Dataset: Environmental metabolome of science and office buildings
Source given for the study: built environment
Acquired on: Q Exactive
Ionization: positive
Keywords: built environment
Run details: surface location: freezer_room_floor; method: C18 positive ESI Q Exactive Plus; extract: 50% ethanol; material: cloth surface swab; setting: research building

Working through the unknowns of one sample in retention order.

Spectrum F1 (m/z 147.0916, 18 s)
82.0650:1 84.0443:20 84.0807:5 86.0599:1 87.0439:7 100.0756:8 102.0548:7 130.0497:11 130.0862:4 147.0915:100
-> Unknown.

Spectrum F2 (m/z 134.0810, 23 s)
70.0651:36[C4H8N+] 74.0235:25[C2H4NO2+] 86.0963:55 87.0996:71 88.0391:26[C3H6NO2+] 88.0755:76[C4H10NO+] 106.0861:100[C4H12NO2+] 111.0230:18 116.0704:60[C5H10NO2+] 120.0234:23
-> Likely formula C5H11NO3 ([M+H]+, ion C5H12NO3+).
Ranked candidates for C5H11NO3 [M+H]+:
  N,N-Bis(2-hydroxyethyl)formamide, O=CN(CCO)CCO, p=20%
  something else, p=80%

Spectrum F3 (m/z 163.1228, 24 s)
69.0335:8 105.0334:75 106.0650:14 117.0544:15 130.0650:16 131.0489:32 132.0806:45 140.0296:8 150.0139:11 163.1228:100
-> Likely formula C10H14N2 ([M+H]+, ion C10H15N2+).

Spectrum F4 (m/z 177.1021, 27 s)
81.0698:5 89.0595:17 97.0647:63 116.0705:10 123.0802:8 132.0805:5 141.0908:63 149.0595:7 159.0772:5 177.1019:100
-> Likely formula C10H12N2O ([M+H]+, ion C10H13N2O+).

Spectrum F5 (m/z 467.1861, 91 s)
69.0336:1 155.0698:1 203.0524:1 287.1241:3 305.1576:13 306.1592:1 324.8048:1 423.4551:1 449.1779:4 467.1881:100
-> Losses from the precursor: C6H12O6 to 287.1241. Low-mass fragments fit 155.0698 C8H11O3+.

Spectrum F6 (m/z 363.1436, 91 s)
123.0439:7[C7H7O2+] 167.0701:100[C9H11O3+] 181.0496:10[C9H9O4+] 182.0527:5 281.9873:5 299.9984:44 303.1410:35 318.0105:4 319.1367:5 345.1340:4
-> Likely formula C19H22O7 ([M+H]+, ion C19H23O7+). This scan alone may not settle the call.

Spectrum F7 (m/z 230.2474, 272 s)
55.0545:7[C4H7+] 58.0653:11[C3H8N+] 69.0699:12[C5H9+] 83.0854:42[C6H11+] 111.0803:22 157.0858:10 175.0963:38 198.1487:9 212.2369:24[C14H30N+] 230.2475:100[precursor]
-> Likely formula C14H31NO ([M+H]+, ion C14H32NO+).

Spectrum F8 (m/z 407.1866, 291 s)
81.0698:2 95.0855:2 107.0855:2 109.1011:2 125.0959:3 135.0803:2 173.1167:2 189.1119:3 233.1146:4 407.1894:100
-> Low-mass fragments fit 173.1167 C9H17O3+, 135.0803 C9H11O+, 125.0959 C8H13O+, 109.1011 C8H13+, 107.0855 C8H11+, 95.0855 C7H11+, 81.0698 C6H9+.

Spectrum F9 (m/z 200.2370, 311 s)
57.0701:17[C4H9+] 71.0855:15[C5H11+] 85.1010:8[C6H13+] 128.9505:4 146.9611:4 153.9557:1 158.1536:1 158.9610:2 169.9769:2 200.2370:100[precursor]
-> Tentative composition C13H30N+. This scan alone may not settle the call.

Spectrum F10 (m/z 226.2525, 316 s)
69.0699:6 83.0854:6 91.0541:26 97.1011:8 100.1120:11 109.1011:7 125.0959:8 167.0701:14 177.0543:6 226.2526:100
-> Composition C15H32N+; not identified further. This scan alone may not settle the call.

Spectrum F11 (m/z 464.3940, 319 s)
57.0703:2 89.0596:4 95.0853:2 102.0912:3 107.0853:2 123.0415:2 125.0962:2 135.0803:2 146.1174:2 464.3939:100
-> Candidate ion formulas, none certain: C25H54NO6+ 0.83. Assuming C25H54NO6+: fragment formulas: 135.0803 C9H11O+, 125.0962 C8H13O+, 107.0853 C8H11+, 95.0853 C7H11+, 57.0703 C4H9+.

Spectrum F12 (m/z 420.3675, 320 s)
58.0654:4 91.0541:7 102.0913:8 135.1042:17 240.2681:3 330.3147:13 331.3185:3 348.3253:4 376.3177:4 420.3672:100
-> Candidate ion formulas, none certain: C23H50NO5+ 0.75. Assuming C23H50NO5+: assigned ions: 348.3253 C23H42NO+, 330.3147 C23H40N+, 240.2681 C16H34N+, 91.0541 C7H7+.

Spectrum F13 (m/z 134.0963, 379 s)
79.0543:36[C6H7+] 88.0756:24 91.0542:23[C7H7+] 93.0699:48[C7H9+] 105.0698:46[C8H9+] 106.0732:12 106.0861:28 107.0492:100 107.0853:86[C8H11+] 134.0965:16[precursor]
-> Composition C9H12N+; not identified further.

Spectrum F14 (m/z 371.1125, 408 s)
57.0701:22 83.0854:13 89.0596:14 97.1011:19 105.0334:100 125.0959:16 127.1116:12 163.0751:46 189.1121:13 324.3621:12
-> Candidate ion formulas, none certain: C20H19O7+ 0.78. Assuming C20H19O7+: assigned ions: 163.0751 C10H11O2+, 125.0959 C8H13O+, 105.0334 C7H5O+, 89.0596 C4H9O2+, 83.0854 C6H11+, 57.0701 C4H9+.

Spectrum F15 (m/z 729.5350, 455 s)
57.0701:23[C4H9+] 71.0855:26[C5H11+] 85.1011:16[C6H13+] 87.0440:14[C4H7O2+] 89.0596:100[C4H9O2+] 117.0909:9[C6H13O2+] 130.0861:9 133.0858:54[C6H13O3+] 177.1119:16[C8H17O4+] 255.2315:65[C16H31O2+]
-> Composition C37H77O13+; not identified further. Likely class: Organooxygen compounds. This scan alone may not settle the call.

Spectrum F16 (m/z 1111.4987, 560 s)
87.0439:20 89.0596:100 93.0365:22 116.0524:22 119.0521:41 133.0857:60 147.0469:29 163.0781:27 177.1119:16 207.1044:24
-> Low-mass fragments fit 133.0857 C6H13O3+, 89.0596 C4H9O2+, 87.0439 C4H7O2+. Often a marker: 133.0857 (polyethylene glycol unit), 89.0596 (polyethylene glycol unit); isomers are possible.

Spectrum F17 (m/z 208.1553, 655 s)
73.0647:70 97.0759:35[C5H9N2+] 124.0868:44[C6H10N3+] 125.0820:57[C5H9N4+] 150.1023:63[C8H12N3+] 163.0975:55[C8H11N4+] 165.1129:61[C8H13N4+] 166.1084:50[C7H12N5+] 191.1283:39[C10H15N4+] 208.1550:100[precursor]
-> Composition C10H18N5+; not identified further. This ion alone may not settle the call.
